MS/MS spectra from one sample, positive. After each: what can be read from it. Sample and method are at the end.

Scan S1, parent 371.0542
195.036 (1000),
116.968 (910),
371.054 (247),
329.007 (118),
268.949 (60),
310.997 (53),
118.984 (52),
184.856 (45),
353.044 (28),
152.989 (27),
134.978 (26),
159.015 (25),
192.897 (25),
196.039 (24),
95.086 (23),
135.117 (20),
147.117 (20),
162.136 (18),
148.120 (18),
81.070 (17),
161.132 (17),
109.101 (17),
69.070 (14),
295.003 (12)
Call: Likely metal adduct ion. RT 17.8 min.

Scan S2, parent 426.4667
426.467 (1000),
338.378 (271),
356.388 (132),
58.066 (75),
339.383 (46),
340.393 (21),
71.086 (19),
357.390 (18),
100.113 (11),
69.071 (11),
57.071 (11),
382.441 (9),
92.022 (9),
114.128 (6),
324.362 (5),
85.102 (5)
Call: Ion formula C28H60NO+; adduct and structure open. RT 17.8 min.

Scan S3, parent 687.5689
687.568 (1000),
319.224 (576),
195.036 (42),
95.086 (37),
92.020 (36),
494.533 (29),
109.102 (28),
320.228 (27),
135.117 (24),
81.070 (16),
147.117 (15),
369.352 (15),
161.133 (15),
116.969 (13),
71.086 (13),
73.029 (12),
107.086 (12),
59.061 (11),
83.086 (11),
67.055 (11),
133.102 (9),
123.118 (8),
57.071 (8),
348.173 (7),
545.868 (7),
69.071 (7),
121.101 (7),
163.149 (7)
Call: Tentative composition C45H76NaO3+. RT 17.8 min.

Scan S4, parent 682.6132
367.336 (1000),
369.351 (900),
385.346 (464),
159.117 (421) = C12H15+,
95.086 (391) = C7H11+,
147.117 (338) = C11H15+,
161.132 (320) = C12H17+,
109.102 (305) = C8H13+,
81.070 (301) = C6H9+,
133.101 (252) = C10H13+,
105.070 (241) = C8H9+,
135.117 (229) = C10H15+,
83.086 (184) = C6H11+,
107.086 (166) = C8H11+,
69.071 (158) = C5H9+,
149.132 (155) = C11H17+,
121.101 (154) = C9H13+,
145.101 (140) = C11H13+,
175.148 (136) = C13H19+,
97.102 (131) = C7H13+,
123.117 (130) = C9H15+,
93.070 (124) = C7H9+,
119.086 (123) = C9H11+,
213.164 (119) = C16H21+,
173.132 (116) = C13H17+,
370.354 (116),
67.055 (104) = C5H7+,
71.086 (102) = C5H11+
Call: C45H80NO3+; most likely C45H76O3 as [M+NH4]+. No structure assigned. RT 17.8 min.

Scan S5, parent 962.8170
100.113 (1000),
92.023 (400),
83.086 (288) = C6H11+,
95.086 (130) = C7H11+,
112.112 (101),
927.448 (78),
656.149 (67),
119.086 (65) = C9H11+,
81.070 (59) = C6H9+,
202.226 (57),
141.107 (51),
103.933 (50),
71.086 (47) = C5H11+,
67.055 (47) = C5H7+
Call: Tentative composition C62H108NO6+. RT 17.8 min.

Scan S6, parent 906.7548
561.487 (1000),
81.070 (742) = C6H9+,
95.086 (688) = C7H11+,
67.055 (578) = C5H7+,
109.101 (323) = C8H13+,
79.055 (301) = C6H7+,
91.055 (289) = C7H7+,
93.070 (279) = C7H9+,
121.101 (236) = C9H13+,
69.071 (226) = C5H9+,
119.086 (210) = C9H11+,
105.070 (206) = C8H9+,
609.485 (204),
647.500 (197),
83.086 (188) = C6H11+,
71.086 (185) = C5H11+,
107.086 (181) = C8H11+,
131.086 (148) = C10H11+,
85.102 (129) = C6H13+,
311.237 (127),
562.488 (125),
135.117 (117) = C10H15+,
133.101 (115) = C10H13+,
117.070 (112) = C9H9+,
123.117 (111) = C9H15+,
97.102 (107) = C7H13+,
262.253 (98),
293.226 (96)
Call: Ion formula C58H100NO6+; adduct and structure open. RT 17.8 min.

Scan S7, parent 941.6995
941.697 (1000) = C59H98KO6+ (precursor),
81.070 (287) = C6H9+,
95.086 (287) = C7H11+,
575.503 (203) = C37H67O4+,
67.055 (187) = C5H7+,
69.071 (136) = C5H9+,
109.102 (133) = C8H13+,
83.086 (129) = C6H11+,
93.070 (107) = C7H9+,
668.510 (94),
667.507 (83) = C41H72KO4+,
643.511 (80) = C44H67O3+,
121.101 (79) = C9H13+,
135.116 (78) = C10H15+,
97.101 (75) = C7H13+,
79.055 (74) = C6H7+,
576.510 (72),
641.487 (69),
644.506 (65),
107.086 (57) = C8H11+,
577.518 (56),
91.055 (54) = C7H7+,
71.086 (51) = C5H11+,
85.102 (51) = C6H13+,
123.117 (50) = C9H15+,
263.238 (50) = C18H31O+,
184.073 (46) = C9H12O4+•,
642.495 (45)
Call: Tentative composition C59H98KO6+. RT 17.9 min.

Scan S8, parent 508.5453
508.544 (1000) = C34H70NO+ (precursor),
282.315 (164),
57.071 (88) = C4H9+,
71.086 (58) = C5H11+,
60.082 (44) = C3H10N+,
296.331 (37) = C20H42N+,
85.102 (35) = C6H13+,
69.071 (32) = C5H9+,
58.066 (29) = C3H8N+,
338.378 (26),
197.081 (23),
95.086 (21) = C7H11+,
60.045 (20) = C2H6NO+,
81.070 (19) = C6H9+,
83.086 (16) = C6H11+,
100.076 (16) = C5H10NO+,
92.024 (14),
109.102 (13) = C8H13+,
283.318 (8),
298.310 (8),
352.391 (6),
282.284 (6)
Call: Ion formula C34H70NO+; adduct and structure open. RT 17.9 min.

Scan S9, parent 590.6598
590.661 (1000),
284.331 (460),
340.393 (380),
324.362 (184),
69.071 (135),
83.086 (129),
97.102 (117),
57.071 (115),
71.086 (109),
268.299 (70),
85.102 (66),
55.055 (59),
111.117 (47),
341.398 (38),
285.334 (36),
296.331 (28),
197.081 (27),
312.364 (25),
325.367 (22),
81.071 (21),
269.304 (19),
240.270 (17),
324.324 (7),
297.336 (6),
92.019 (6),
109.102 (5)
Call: Tentative composition C41H84N+. RT 17.9 min.

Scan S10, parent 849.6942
849.694 (1000) = C53H94NaO6+ (precursor),
95.086 (180) = C7H11+,
81.071 (176) = C6H9+,
67.055 (132) = C5H7+,
69.071 (85) = C5H9+,
83.086 (73) = C6H11+,
100.113 (72),
109.102 (72) = C8H13+,
547.472 (64) = C33H64NaO4+,
569.452 (62),
121.101 (51) = C9H13+,
93.070 (47) = C7H9+,
79.055 (44) = C6H7+,
71.086 (40) = C5H11+,
123.117 (39) = C9H15+,
135.117 (36) = C10H15+,
107.086 (34) = C8H11+,
97.102 (33) = C7H13+,
573.490 (32) = C37H65O4+,
85.102 (29) = C6H13+,
599.501 (28),
595.472 (27) = C37H64NaO4+,
621.483 (24),
92.022 (21),
263.238 (21) = C18H31O+,
111.117 (21) = C8H15+,
550.484 (20),
149.133 (20) = C11H17+
Call: Tentative composition C53H94NaO6+. RT 17.9 min.

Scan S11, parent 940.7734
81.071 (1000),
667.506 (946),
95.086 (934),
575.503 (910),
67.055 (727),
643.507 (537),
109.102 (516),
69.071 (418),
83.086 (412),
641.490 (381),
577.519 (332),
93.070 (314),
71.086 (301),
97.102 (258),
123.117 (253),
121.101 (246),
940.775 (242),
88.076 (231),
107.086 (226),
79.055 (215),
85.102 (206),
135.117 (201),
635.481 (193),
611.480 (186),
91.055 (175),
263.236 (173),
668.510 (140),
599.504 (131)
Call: Small ions: 135.117 C10H15+, 123.117 C9H15+, 121.101 C9H13+, 109.102 C8H13+, 107.086 C8H11+, 97.102 C7H13+, 95.086 C7H11+, 93.070 C7H9+, 91.055 C7H7+, 88.076 C4H10NO+, 85.102 C6H13+, 83.086 C6H11+, 81.071 C6H9+, 79.055 C6H7+, 71.086 C5H11+, 69.071 C5H9+, 67.055 C5H7+. Often a marker: 91.055 (benzyl or tropylium); isomers are possible. Formula: undetermined. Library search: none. RT 17.9 min.

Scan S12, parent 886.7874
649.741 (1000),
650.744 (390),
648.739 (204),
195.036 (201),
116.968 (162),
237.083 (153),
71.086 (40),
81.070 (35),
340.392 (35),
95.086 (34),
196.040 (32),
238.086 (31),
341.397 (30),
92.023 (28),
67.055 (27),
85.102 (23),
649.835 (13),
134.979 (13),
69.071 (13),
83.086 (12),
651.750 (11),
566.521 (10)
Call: Tentative composition C56H104NO6+. A better scan would help confirm this. RT 17.9 min.

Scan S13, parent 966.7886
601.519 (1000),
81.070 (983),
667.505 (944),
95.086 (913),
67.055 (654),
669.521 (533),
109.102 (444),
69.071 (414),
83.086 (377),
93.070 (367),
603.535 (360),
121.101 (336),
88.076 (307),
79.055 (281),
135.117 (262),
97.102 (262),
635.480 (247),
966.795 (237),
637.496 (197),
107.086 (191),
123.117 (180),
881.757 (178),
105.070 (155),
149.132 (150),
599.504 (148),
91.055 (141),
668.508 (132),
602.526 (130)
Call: Small ions: 135.117 C10H15+, 123.117 C9H15+, 121.101 C9H13+, 109.102 C8H13+, 107.086 C8H11+, 105.070 C8H9+, 97.102 C7H13+, 95.086 C7H11+, 93.070 C7H9+, 91.055 C7H7+, 88.076 C4H10NO+, 83.086 C6H11+, 81.070 C6H9+, 79.055 C6H7+, 69.071 C5H9+, 67.055 C5H7+. Formula: undetermined. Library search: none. RT 18.0 min.

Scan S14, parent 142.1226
84.081 (1000) = C5H10N+ (C3H6O lost),
142.123 (798) = C8H16NO+ (precursor),
58.066 (498) = C3H8N+ (C5H8O lost),
71.061 (123),
72.045 (99) = C3H6NO+ (C5H10 lost),
99.081 (25),
83.086 (24),
60.045 (24),
83.050 (23),
85.085 (22),
98.097 (18),
67.055 (15),
86.097 (14)
Call: C8H16NO+; most likely C8H15NO as [M+H]+. No structure assigned. RT 18.0 min.

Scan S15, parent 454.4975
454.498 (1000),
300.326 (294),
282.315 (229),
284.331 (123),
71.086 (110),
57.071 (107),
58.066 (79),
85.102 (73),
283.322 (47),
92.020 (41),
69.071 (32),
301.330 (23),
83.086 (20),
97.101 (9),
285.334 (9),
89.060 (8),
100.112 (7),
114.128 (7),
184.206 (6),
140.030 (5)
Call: Ion formula C30H64NO+; adduct and structure open. RT 18.0 min.

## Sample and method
Source: Homo sapiens
Acquired on: Q-Exactive MS
Study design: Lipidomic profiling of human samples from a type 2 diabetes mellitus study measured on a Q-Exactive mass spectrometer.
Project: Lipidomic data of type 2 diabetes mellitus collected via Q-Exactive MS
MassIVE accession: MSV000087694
